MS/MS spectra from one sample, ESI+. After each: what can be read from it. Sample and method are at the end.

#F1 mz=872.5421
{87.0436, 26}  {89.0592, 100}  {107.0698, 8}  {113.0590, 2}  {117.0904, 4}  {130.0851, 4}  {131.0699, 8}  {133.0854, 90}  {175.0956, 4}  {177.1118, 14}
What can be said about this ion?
[M+NH4]+ of C38H78O20, probably OCCOCCOCCOCCOCCOCCOCCOCCOCCOCCOCCOCCOCCOCCOCCOCCOCCOCCOCCO. Retention time: 5.0 min.
Structure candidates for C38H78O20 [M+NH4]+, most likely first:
  73% OCCOCCOCCOCCOCCOCCOCCOCCOCCOCCOCCOCCOCCOCCOCCOCCOCCOCCOCCO
  27% not listed
Peak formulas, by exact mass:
  m/z 87.0436 C4H7O2+
  m/z 89.0592 C4H9O2+ from *CCOCCO
  m/z 107.0698 C4H11O3+ from *OCCOCCO
  m/z 117.0904 C6H13O2+
  m/z 131.0699 C6H11O3+
  m/z 133.0854 C6H13O3+ from *CCOCCOCCO
  m/z 177.1118 C8H17O4+ from *CCOCCOCCOCCO

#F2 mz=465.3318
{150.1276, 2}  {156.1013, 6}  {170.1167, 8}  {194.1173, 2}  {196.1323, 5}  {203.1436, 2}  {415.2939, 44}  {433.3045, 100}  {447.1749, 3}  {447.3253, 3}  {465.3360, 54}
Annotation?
Precursor loses CH4O to 433.3045. Ranked ion formulas (unconfirmed): C26H45N2O5+ 0.77. Under C26H45N2O5+: fragment formulas: 433.3045 C25H41N2O4+, 415.2939 C25H39N2O3+, 196.1323 C11H18NO2+, 170.1167 C9H16NO2+, 156.1013 C8H14NO2+. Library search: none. Retention time: 5.0 min.

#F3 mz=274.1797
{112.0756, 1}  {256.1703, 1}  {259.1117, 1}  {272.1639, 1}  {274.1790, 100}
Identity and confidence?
Likely formula C17H23NO2 ([M+H]+, ion C17H24NO2+). Retention time: 5.2 min.

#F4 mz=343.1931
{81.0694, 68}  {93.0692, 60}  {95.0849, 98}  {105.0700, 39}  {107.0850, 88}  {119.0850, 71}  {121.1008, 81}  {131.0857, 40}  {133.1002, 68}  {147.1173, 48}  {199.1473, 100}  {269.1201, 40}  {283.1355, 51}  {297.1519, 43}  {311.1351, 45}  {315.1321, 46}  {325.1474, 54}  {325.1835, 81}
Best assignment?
Fragments with one fitting formula: 133.1002 C10H13+, 121.1008 C9H13+, 119.0850 C9H11+, 107.0850 C8H11+, 105.0700 C8H9+, 95.0849 C7H11+, 93.0692 C7H9+, 81.0694 C6H9+. Ranked ion formulas (unconfirmed): C18H31O4S+ 0.22. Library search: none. Retention time: 5.3 min.

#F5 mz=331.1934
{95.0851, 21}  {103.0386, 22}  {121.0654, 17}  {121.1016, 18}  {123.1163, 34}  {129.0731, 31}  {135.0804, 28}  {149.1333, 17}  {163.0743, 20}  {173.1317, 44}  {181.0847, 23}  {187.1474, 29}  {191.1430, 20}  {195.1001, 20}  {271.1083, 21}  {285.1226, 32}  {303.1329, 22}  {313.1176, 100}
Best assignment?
Fragments with one fitting formula: 173.1317 C13H17+, 123.1163 C9H15+, 103.0386 C4H7O3+, 95.0851 C7H11+. No formula scored well. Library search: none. Retention time: 4.5 min.

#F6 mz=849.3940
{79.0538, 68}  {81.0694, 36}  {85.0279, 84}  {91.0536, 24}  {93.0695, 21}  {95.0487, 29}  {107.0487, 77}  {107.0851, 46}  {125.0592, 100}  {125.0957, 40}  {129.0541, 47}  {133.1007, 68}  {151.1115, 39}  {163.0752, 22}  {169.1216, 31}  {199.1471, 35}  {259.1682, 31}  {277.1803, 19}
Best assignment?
Fragments with one fitting formula: 169.1216 C10H17O2+, 151.1115 C10H15O+, 133.1007 C10H13+, 129.0541 C6H9O3+, 125.0957 C8H13O+, 125.0592 C7H9O2+, 107.0851 C8H11+, 107.0487 C7H7O+, 95.0487 C6H7O+, 93.0695 C7H9+, 91.0536 C7H7+, 85.0279 C4H5O2+, 81.0694 C6H9+, 79.0538 C6H7+. No formula scored well. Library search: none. Retention time: 5.0 min.

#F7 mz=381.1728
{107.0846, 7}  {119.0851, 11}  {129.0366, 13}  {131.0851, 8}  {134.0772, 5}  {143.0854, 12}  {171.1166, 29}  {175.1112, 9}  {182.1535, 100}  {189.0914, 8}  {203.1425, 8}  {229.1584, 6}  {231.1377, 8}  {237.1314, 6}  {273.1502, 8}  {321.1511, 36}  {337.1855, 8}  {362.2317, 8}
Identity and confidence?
Precursor loses C2H4O2 to 321.1511. Fragments with one fitting formula: 171.1166 C13H15+, 143.0854 C11H11+, 131.0851 C10H11+, 119.0851 C9H11+. No formula scored well. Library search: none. Retention time: 5.1 min.

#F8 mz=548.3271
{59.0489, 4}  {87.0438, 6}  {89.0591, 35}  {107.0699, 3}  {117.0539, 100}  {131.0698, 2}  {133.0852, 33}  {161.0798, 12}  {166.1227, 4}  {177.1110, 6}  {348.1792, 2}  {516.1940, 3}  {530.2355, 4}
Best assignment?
[M+NH4]+ of C23H46O13, probably COC(=O)COCCOCCOCCOCCOCCOCCOCCOCCOCCOCCO. Class: Carboxylic acids and derivatives. Retention time: 4.6 min.
Structure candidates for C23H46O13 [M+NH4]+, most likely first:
  72% COC(=O)COCCOCCOCCOCCOCCOCCOCCOCCOCCOCCO
  4% O=C(O)CCOCCOCCOCCOCCOCCOCCOCCOCCOCCOCCO
  24% not listed
Peak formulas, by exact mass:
  m/z 87.0438 C4H7O2+
  m/z 89.0591 C4H9O2+ from *CCOCCO
  m/z 117.0539 C5H9O3+
  m/z 133.0852 C6H13O3+ from *CCOCCOCCO
  m/z 161.0798 C7H13O4+
  m/z 177.1110 C8H17O4+ from *CCOCCOCCOCCO

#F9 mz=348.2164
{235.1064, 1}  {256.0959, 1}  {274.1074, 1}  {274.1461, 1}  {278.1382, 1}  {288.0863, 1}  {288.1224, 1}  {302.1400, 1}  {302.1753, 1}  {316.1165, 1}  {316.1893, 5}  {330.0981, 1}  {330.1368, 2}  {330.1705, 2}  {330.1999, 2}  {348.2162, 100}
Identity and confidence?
Tentative composition C20H30NO4+. Retention time: 4.4 min.

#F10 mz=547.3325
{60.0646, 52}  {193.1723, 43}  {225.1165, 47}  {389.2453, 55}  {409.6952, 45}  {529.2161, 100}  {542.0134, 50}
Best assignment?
Composition C24H51O13+; not identified further. A better scan would help confirm this. Retention time: 4.1 min.

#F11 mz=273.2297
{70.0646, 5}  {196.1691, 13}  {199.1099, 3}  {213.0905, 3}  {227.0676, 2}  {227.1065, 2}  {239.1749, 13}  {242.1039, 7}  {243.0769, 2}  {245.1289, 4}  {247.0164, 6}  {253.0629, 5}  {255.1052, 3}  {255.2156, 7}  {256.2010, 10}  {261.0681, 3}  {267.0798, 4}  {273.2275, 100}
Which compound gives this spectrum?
Fragments with one fitting formula: 70.0646 C4H8N+. No formula scored well. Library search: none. Retention time: 4.5 min.

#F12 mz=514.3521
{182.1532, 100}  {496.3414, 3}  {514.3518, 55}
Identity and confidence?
Tentative composition C31H48NO5+. A better scan would help confirm this. Retention time: 5.2 min.
Peak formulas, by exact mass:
  m/z 182.1532 C11H20NO+
  m/z 514.3518 precursor

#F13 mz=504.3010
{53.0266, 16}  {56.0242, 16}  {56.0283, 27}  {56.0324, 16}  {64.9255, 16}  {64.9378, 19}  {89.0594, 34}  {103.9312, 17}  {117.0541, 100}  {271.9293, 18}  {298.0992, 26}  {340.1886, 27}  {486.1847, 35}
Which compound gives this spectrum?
Tentative composition C21H46NO12+. A better scan would help confirm this. Retention time: 4.4 min.

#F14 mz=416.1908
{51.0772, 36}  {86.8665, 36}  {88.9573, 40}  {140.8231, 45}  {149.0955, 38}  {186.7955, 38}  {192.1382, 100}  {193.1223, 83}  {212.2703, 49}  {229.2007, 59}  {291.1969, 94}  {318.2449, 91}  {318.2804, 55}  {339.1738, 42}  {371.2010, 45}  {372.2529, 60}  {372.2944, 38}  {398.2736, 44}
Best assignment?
Tentative composition C19H30NO9+. This ion alone may not settle the call. Retention time: 5.0 min.

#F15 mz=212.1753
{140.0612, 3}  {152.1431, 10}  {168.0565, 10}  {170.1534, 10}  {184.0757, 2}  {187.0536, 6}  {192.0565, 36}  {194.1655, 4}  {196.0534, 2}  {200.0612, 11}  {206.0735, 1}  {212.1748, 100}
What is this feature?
Tentative composition C11H22N3O+. The call may need more than this one scan. Retention time: 4.9 min.

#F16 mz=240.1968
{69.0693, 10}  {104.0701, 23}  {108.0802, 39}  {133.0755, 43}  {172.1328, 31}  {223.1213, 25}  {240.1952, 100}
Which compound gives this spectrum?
Precursor loses C5H8 to 172.1328. Fragments with one fitting formula: 172.1328 C9H18NO2+, 108.0802 C7H10N+, 104.0701 C4H10NO2+, 69.0693 C5H9+. No formula scored well. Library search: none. Retention time: 4.4 min.

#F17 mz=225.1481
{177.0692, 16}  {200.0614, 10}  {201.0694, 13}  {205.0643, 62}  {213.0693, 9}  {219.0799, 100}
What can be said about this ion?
Tentative composition C13H21O3+. The call may need more than this one scan. Retention time: 4.8 min.

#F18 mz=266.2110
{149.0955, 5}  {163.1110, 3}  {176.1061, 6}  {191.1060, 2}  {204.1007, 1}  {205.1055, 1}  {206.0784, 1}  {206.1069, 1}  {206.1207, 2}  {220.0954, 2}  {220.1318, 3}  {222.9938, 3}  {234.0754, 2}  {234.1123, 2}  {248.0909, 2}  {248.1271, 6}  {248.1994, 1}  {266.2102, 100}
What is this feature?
Tentative composition C16H28NO2+. Retention time: 4.8 min.

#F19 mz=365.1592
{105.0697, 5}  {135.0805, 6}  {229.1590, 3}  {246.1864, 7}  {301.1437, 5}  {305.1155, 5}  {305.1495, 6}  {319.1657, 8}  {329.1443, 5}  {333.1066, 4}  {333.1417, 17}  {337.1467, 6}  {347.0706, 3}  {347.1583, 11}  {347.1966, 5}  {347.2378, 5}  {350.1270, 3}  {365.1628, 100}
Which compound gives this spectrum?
Fragments with one fitting formula: 105.0697 C8H9+. No formula scored well. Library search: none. Retention time: 5.1 min.

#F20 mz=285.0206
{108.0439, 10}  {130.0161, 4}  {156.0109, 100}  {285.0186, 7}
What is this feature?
[M+H]+ of C10H9ClN4O2S, probably Sulfachloropyridazine, Nc1ccc(S(=O)(=O)Nc2ccc(Cl)nn2)cc1. Retention time: 4.3 min.
Structure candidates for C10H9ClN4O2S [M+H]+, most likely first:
  89% Sulfachloropyridazine, Nc1ccc(S(=O)(=O)Nc2ccc(Cl)nn2)cc1
  4% Sulfaclozine, Nc1ccc(S(=O)(=O)Nc2cncc(Cl)n2)cc1
  7% not listed
Peak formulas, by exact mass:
  m/z 108.0439 C6H6NO+
  m/z 130.0161 C4H5ClN3+ from *Nc1ccc(Cl)nn1
  m/z 156.0109 C6H6NO2S+ from *S(=O)(=O)c1ccc(N)cc1
  m/z 285.0186 precursor

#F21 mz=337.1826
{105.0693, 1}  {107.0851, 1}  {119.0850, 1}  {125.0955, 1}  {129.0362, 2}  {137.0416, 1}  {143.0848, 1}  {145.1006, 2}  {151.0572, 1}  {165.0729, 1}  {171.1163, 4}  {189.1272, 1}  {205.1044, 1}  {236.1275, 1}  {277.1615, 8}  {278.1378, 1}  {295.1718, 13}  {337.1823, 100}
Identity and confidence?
Tentative composition C19H29O3S+. Retention time: 5.3 min.
Peak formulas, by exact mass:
  m/z 105.0693 C8H9+
  m/z 107.0851 C8H11+
  m/z 119.0850 C9H11+
  m/z 125.0955 C8H13O+
  m/z 129.0362 C6H9OS+
  m/z 137.0416 C8H9S+
  m/z 143.0848 C11H11+
  m/z 145.1006 C11H13+
  m/z 151.0572 C9H11S+
  m/z 165.0729 C10H13S+
  m/z 171.1163 C13H15+
  m/z 189.1272 C13H17O+
  m/z 205.1044 C13H17S+
  m/z 277.1615 C17H25OS+ (C2H4O2 lost)
  m/z 295.1718 C17H27O2S+ (C2H2O lost)
  m/z 337.1823 precursor

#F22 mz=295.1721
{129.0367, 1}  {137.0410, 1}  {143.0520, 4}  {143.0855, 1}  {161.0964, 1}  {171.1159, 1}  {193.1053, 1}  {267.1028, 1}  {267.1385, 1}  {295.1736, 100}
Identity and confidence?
Ranked ion formulas (unconfirmed): C17H27O2S+ 0.55. Under C17H27O2S+: main product ions: 171.1159 C13H15+, 161.0964 C11H13O+, 143.0855 C11H11+, 143.0520 C7H11OS+, 137.0410 C8H9S+, 129.0367 C6H9OS+. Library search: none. Retention time: 4.6 min.

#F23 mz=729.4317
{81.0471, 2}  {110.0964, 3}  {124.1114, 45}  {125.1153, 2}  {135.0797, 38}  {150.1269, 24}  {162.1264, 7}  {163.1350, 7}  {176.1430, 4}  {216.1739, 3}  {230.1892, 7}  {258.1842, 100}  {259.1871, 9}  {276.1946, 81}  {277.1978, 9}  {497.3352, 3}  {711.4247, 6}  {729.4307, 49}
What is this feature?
Fragments with one fitting formula: 150.1269 C10H16N+, 135.0797 C9H11O+, 124.1114 C8H14N+. No formula scored well. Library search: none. Retention time: 5.2 min.

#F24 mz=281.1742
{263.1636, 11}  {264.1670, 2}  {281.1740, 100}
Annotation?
Likely formula C16H24O4 ([M+H]+, ion C16H25O4+). A better scan would help confirm this. Retention time: 5.0 min.
Peak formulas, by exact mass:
  m/z 263.1636 C16H23O3+ (H2O lost)
  m/z 281.1740 precursor

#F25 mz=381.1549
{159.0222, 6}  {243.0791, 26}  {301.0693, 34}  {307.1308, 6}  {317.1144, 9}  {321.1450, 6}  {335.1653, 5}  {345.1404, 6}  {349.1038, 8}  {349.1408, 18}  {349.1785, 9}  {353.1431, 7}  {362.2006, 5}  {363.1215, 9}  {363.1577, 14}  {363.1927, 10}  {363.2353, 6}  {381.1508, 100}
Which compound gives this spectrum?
No formula scored well. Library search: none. Retention time: 4.2 min.

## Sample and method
Source given for the study: environmental samples
Acquired on: LTQ Orbitrap Elite
Extract: PPL solid-phase extraction
Setting: coastal pier, diel sampling
Material: seawater dissolved organic matter
Method: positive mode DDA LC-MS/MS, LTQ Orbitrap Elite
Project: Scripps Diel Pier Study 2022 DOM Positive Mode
